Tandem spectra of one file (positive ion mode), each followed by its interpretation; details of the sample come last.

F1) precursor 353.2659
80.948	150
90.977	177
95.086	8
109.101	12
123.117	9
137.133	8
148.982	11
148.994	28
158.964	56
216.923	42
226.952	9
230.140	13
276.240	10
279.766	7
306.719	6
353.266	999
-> The ion is C19H38NaO4+. This scan alone may not settle the call. Elutes at 6.3 min.

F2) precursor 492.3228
251.046	407 C12H12O4P+
281.247	36
307.109	556 C16H20O4P+
363.172	999 C20H28O4P+
419.234	390 C24H36O4P+ loss of C4H11N
475.297	156 C28H44O4P+ loss of NH3
-> [M+NH4]+ of C28H43O4P; best candidate, uncertain: bis(2,4-ditert-butylphenyl) hydrogen phosphate, CC(C)(C)c1ccc(OP(=O)(O)Oc2ccc(C(C)(C)C)cc2C(C)(C)C)c(C(C)(C)C)c1. Likely class: Organic phosphoric acids and derivatives. Elutes at 6.3 min.
Candidates for C28H43O4P [M+NH4]+, with the chance of each: 64% bis(2,4-ditert-butylphenyl) hydrogen phosphate, CC(C)(C)c1ccc(OP(=O)(O)Oc2ccc(C(C)(C)C)cc2C(C)(C)C)c(C(C)(C)C)c1; 4% bis(2,6-ditert-butylphenyl) hydrogen phosphate, CC(C)(C)c1cccc(C(C)(C)C)c1OP(=O)(O)Oc1c(C(C)(C)C)cccc1C(C)(C)C; 3% bis(3,5-ditert-butylphenyl) hydrogen phosphate, CC(C)(C)c1cc(OP(=O)(O)Oc2cc(C(C)(C)C)cc(C(C)(C)C)c2)cc(C(C)(C)C)c1; 29% other

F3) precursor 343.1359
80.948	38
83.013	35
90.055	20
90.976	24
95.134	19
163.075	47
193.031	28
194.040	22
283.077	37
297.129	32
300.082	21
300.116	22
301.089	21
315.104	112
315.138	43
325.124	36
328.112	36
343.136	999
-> Mass differences fit C2H4 to 315.104, C3H6 to 301.089. By mass alone: 90.055 C3H8NO2+, 83.013 C4H3O2+. Elutes at 6.3 min.

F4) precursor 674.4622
83.049	103 C5H7O+
101.060	35
107.049	111 C7H7O+ hydroxybenzyl
149.059	106 C9H9O2+
159.081	30
161.080	49 C7H13O4+
163.111	261 C11H15O+
205.122	28
219.174	117 C15H23O+ (piece *Cc1cc(C(C)(C)C)c(O)c(C(C)(C)C)c1)
267.122	975 C14H19O5+
323.185	999 C18H27O5+
379.247	57 C22H35O5+
415.175	393
433.185	246 C23H29O8+
471.238	315
489.248	197 C27H37O8+
527.300	388
545.311	51 C31H45O8+
-> [M+NH4]+ of C39H60O8, probably CC(C)(C)c1cc(CCC(=O)OCC(CO)(CO)COC(=O)CCc2cc(C(C)(C)C)c(O)c(C(C)(C)C)c2)cc(C(C)(C)C)c1O. Likely class: Benzene and substituted derivatives. Elutes at 6.4 min.
Candidates for C39H60O8 [M+NH4]+, with the chance of each: 77% CC(C)(C)c1cc(CCC(=O)OCC(CO)(CO)COC(=O)CCc2cc(C(C)(C)C)c(O)c(C(C)(C)C)c2)cc(C(C)(C)C)c1O; 23% other

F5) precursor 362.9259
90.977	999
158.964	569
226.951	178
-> Likely inorganic or metal-containing ion. Elutes at 6.5 min.

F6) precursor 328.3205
81.070	95 C6H9+
83.085	61 C6H11+
85.101	155 C6H13+
95.086	160 C7H11+
97.101	77 C7H13+
109.101	106 C8H13+
111.117	55 C8H15+
123.117	64 C9H15+
310.310	216 C20H40NO+ loss of H2O
311.294	749 C20H39O2+ loss of NH3
328.320	999 precursor
-> [M+H]+ of C20H41NO2; probably NAE 18:0, CCCCCCCCCCCCCCCCCC(=O)NCCO or a near isomer. Likely class: Organonitrogen compounds. Elutes at 6.5 min.
Candidates for C20H41NO2 [M+H]+, with the chance of each: 82% NAE 18:0, CCCCCCCCCCCCCCCCCC(=O)NCCO; 18% other

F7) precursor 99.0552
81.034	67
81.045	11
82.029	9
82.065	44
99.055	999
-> Likely formula C4H6N2O ([M+H]+, ion C4H7N2O+). Elutes at 6.6 min.

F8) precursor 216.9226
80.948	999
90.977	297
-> Reads as salt cluster ion (C2H2O4ClNa4+). Elutes at 6.6 min.

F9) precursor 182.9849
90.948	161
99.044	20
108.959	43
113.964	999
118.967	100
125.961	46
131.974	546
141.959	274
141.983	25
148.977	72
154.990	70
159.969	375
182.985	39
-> Likely inorganic or metal-containing ion. Elutes at 6.6 min.

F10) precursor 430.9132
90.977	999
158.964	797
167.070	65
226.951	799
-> Likely inorganic or metal-containing ion. Elutes at 6.6 min.

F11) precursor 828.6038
87.044	23
89.060	197 C4H9O2+
95.085	24
133.086	130 C6H13O3+
177.112	46 C8H17O4+
309.278	999 C20H37O2+
353.304	24
-> [M+NH4]+ of C42H82O14; a weak lead is CCCCCCCCC=CCCCCCCCC(=O)OCCOCCOCCOCCOCCOCCOCCOCCOCCOCCOCCOCCO or something close to it. Elutes at 6.6 min.
Candidates for C42H82O14 [M+NH4]+, with the chance of each: 68% CCCCCCCCC=CCCCCCCCC(=O)OCCOCCOCCOCCOCCOCCOCCOCCOCCOCCOCCOCCO; 32% other

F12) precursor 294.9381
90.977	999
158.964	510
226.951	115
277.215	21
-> Likely inorganic or metal-containing ion. Elutes at 6.8 min.

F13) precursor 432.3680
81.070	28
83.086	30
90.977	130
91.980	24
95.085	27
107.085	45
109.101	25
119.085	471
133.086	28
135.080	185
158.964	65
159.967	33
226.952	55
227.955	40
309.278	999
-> Likely formula C24H46O5 ([M+NH4]+, ion C24H50NO5+). Much of the strong signal is not assigned to this ion. Elutes at 6.8 min.

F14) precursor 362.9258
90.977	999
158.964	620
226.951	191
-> Reads as salt cluster ion (C5H5O10Na6+). Elutes at 6.9 min.

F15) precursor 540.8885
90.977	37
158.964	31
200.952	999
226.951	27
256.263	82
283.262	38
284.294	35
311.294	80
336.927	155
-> Likely inorganic or metal-containing ion. Elutes at 6.9 min.

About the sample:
Source: Homo sapiens
Mass spectrometer: Q Exactive
Study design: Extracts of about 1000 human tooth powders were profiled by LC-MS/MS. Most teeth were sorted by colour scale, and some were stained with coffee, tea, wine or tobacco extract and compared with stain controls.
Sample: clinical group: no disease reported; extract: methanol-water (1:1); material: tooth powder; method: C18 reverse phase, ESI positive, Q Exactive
Data set: phase2 1000 teeth
